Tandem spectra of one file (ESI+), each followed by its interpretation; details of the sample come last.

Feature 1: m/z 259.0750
**tall (> 50 %)** 142.0323 [C6H8NOS+]
**medium (10–50 %)** 100.0758 [C5H10NO+] 170.0272 [C7H8NO2S+] 192.1020 242.1388
**short (≤ 10 %)** 80.0498 [C5H6N+] 111.0442 114.0374 [C5H8NS+] 115.0755 [C6H11O2+] 128.0707 156.1385 164.1072 [C10H14NO+] 199.0536 [C8H11N2O2S+] 210.1127 214.1438 227.0487 [C9H11N2O3S+] 241.0643 259.0747 [precursor]
Annotation: Best ion formula, uncertain: C10H15N2O4S+. Class: Carboxylic acids and derivatives. Confidence 0.78. Elutes at 3.3 min.

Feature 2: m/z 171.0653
**tall (> 50 %)** 153.0548 [C8H9O3+] 171.0654 [precursor]
**medium (10–50 %)** 83.0493 [C5H7O+] 97.0286 [C5H5O2+] 100.1122 111.0442 [C6H7O2+] 125.0598 [C7H9O2+] 157.0497 [C7H9O4+]
**short (≤ 10 %)** 95.0493 [C6H7O+] 97.0649 [C6H9O+] 107.0857 109.0649 [C7H9O+] 111.0805 125.0961 139.0391 [C7H7O3+] 153.0904 153.1106 154.0864
Annotation: C8H11O4+; most likely C8H10O4 as [M+H]+. No structure assigned. Confidence 0.88. Elutes at 3.2 min.

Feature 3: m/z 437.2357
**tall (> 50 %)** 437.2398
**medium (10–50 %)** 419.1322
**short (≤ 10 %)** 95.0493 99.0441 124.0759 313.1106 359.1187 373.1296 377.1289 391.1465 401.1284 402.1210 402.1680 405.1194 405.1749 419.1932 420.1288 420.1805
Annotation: Low-mass fragments fit 124.0759 C7H10NO+, 99.0441 C5H7O2+, 95.0493 C6H7O+. Elutes at 3.7 min.

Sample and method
Source given for the study: Ocean Environmental Samples
Acquired on: Q Exactive
Method: Q Exactive
Data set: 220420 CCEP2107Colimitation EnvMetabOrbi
